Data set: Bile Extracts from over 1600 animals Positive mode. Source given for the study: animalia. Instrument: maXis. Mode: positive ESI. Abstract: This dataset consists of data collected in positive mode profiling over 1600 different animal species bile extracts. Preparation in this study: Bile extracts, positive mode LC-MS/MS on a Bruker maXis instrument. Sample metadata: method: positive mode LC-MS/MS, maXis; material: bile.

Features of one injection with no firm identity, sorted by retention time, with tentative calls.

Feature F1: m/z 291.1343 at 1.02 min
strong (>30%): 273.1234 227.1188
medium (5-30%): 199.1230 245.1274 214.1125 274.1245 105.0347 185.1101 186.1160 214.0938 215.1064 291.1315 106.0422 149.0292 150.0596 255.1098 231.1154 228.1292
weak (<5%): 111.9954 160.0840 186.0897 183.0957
Neutral losses: CH2O2 + H2O to 227.1188. Ion C15H19N2O4+, likely [M+H]+ of C15H18N2O4; structure open. This scan alone may not settle the call. Confidence 0.85.

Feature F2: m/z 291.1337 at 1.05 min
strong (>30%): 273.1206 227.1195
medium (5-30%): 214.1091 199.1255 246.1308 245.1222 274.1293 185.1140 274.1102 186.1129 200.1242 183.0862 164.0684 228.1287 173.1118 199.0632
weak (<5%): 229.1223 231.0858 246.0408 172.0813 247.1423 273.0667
Neutral losses: CH2O2 + H2O to 227.1195. Best ion formula, uncertain: C15H19N2O4+. This scan alone may not settle the call.

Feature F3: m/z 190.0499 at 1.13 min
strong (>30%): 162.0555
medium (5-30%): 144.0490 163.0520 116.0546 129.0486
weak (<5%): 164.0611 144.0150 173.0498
Neutral losses: CO to 162.0555. Likely Kynurenic acid, O=C(O)c1cc(=O)c2ccccc2[nH]1 (C10H7NO3, [M+H]+). This scan alone may not settle the call. Confidence 0.72.
Candidates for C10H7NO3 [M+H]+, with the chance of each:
  Kynurenic acid, O=C(O)c1cc(=O)c2ccccc2[nH]1 0.72
  8-hydroxy-2-quinolinecarboxylic acid, O=C(O)c1ccc2cccc(O)c2n1 0.05
  not listed 0.23

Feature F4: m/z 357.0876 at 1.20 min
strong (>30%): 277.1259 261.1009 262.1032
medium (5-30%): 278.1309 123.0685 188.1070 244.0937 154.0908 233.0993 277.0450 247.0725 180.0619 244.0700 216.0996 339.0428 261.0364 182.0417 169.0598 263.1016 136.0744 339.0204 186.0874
Fragment formulas: 244.0937 C9H14N3O5+, 188.1070 C12H14NO+. Ion C13H17N4O6S+, likely [M+H]+ of C13H16N4O6S; structure open.

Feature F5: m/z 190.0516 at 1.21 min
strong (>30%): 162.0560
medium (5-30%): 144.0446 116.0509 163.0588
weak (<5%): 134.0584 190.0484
Best ion formula, uncertain: C7H12NO3S+. This spectrum alone may not be enough to confirm it.

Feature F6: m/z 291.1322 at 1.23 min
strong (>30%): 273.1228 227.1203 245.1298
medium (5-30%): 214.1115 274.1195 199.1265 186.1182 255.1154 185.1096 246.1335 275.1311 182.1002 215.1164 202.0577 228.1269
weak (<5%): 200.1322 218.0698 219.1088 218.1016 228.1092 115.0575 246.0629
Neutral losses: H2O to 273.1228. Ion C15H19N2O4+, likely [M+H]+ of C15H18N2O4; structure open. Likely class: Carboxylic acids and derivatives. This scan alone may not settle the call. Confidence 0.74.

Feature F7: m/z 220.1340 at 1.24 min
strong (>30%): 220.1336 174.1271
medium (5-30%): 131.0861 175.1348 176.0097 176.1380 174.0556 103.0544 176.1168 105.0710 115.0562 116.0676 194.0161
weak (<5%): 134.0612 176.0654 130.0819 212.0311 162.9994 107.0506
By mass alone: 131.0861 C10H11+, 105.0710 C8H9+, 103.0544 C8H7+. No formula scored well. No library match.

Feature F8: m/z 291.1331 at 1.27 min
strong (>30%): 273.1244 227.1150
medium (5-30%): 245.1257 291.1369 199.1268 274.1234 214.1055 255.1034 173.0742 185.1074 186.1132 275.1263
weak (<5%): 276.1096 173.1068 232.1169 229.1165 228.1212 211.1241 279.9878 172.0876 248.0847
Neutral losses: H2O to 273.1244. Ion C15H19N2O4+, likely [M+H]+ of C15H18N2O4; structure open. Likely class: Carboxylic acids and derivatives. This scan alone may not settle the call. Confidence 0.76.

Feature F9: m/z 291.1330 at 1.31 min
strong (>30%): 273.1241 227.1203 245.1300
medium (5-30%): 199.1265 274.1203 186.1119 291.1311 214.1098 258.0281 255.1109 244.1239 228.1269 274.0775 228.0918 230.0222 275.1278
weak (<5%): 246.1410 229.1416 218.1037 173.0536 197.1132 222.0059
Neutral losses: H2O to 273.1241, CH2O2 to 245.1300. Ion C15H19N2O4+, likely [M+H]+ of C15H18N2O4; structure open. This scan alone may not settle the call. Confidence 0.76.

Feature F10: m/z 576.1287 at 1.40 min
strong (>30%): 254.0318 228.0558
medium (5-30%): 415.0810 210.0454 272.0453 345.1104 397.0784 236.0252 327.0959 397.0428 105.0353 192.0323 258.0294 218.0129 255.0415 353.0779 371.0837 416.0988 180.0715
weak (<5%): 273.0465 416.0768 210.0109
Ranked ion formulas (unconfirmed): C22H30N3O11S2+, score 0.13. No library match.

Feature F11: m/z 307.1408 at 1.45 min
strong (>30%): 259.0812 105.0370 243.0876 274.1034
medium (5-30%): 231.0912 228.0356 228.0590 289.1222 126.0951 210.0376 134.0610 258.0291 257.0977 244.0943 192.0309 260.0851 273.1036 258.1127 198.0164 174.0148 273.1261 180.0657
Best ion formula, uncertain: C14H19N4O4+. This scan alone may not settle the call.

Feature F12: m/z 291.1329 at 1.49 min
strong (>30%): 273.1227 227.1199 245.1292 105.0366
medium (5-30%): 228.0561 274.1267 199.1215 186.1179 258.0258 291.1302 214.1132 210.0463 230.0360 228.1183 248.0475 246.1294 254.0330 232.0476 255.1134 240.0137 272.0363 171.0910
Neutral losses: CH2O2 to 245.1292. Ion C15H19N2O4+, likely [M+H]+ of C15H18N2O4; structure open.

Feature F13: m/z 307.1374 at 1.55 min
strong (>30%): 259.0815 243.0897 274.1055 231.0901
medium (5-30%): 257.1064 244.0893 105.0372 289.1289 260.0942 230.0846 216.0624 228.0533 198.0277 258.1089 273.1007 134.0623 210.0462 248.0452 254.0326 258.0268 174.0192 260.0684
Neutral losses: H2O to 289.1289. Best ion formula, uncertain: C14H19N4O4+. This scan alone may not settle the call.

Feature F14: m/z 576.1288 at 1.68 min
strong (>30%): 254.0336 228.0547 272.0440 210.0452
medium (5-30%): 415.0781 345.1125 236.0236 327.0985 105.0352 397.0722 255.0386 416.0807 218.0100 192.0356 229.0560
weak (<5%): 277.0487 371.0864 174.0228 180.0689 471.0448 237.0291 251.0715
Ranked ion formulas (unconfirmed): C22H30N3O11S2+, score 0.13. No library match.

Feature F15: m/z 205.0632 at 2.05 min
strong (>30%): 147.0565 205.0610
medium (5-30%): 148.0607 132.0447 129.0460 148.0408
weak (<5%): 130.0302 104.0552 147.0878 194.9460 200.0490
Likely calcium adduct ion: CaC9H13N2O+. Confidence 0.60.

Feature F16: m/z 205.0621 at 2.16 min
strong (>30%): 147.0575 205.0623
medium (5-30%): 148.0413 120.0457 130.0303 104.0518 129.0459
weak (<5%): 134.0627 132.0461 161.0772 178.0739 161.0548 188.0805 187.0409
Likely calcium adduct ion: CaC9H13N2O+. Confidence 0.60.

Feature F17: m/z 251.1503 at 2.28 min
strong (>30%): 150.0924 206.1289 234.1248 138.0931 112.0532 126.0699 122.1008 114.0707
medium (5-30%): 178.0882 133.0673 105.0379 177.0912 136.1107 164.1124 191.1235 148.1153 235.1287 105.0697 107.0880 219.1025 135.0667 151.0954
Neutral losses: NH3 to 234.1248. By mass alone: 150.0924 C9H12NO+, 105.0697 C8H9+. Ranked ion formulas (unconfirmed): C12H19N4O2+, score 0.15. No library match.

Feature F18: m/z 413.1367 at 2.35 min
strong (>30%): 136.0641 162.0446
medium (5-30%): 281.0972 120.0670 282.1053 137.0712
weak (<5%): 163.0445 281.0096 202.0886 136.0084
Neutral losses: C5H8O4 to 281.0972. Likely N6-Threonylcarbamoyladenosine, CC(O)C(NC(=O)Nc1ncnc2c1ncn2C1OC(CO)C(O)C1O)C(=O)O (C15H20N6O8, [M+H]+). Confidence 0.74.
Candidates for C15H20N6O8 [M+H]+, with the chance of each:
  N6-Threonylcarbamoyladenosine, CC(O)C(NC(=O)Nc1ncnc2c1ncn2C1OC(CO)C(O)C1O)C(=O)O 0.74
  not listed 0.26

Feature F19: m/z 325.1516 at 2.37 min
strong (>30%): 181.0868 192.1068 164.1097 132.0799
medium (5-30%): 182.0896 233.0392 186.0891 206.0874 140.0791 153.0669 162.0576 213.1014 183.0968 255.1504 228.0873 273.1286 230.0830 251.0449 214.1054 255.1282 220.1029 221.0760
Main product ions: 255.1504 C16H19N2O+, 230.0830 C13H12NO3+, 213.1014 C11H14N2NaO+, 186.0891 C10H13NNaO+, 181.0868 C10H13O3+. Best ion formula, uncertain: C17H22N2NaO3+.

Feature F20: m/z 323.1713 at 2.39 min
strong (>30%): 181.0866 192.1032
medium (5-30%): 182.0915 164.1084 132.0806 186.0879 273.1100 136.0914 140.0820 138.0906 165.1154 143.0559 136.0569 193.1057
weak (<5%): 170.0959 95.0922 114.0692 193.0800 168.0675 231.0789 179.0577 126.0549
By mass alone: 140.0820 C6H10N3O+, 132.0806 C9H10N+. No formula scored well. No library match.

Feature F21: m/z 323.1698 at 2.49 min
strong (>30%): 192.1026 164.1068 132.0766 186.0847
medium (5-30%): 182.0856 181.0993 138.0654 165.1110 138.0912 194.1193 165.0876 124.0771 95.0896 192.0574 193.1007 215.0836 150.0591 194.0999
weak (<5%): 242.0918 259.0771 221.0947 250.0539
Ranked ion formulas (unconfirmed): C15H23N4O4+, score 0.10. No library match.

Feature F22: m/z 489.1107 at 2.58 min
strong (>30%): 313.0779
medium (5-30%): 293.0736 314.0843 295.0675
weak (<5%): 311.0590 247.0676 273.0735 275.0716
Best ion formula, uncertain: C20H20F3N2O9+. Confidence 0.53.
Candidates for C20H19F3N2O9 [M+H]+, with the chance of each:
  Cc1c(Nc2ncc(O)cc2C(=O)OC2OC(C(=O)O)C(O)C(O)C2O)cccc1C(F)(F)F 0.14
  not listed 0.86
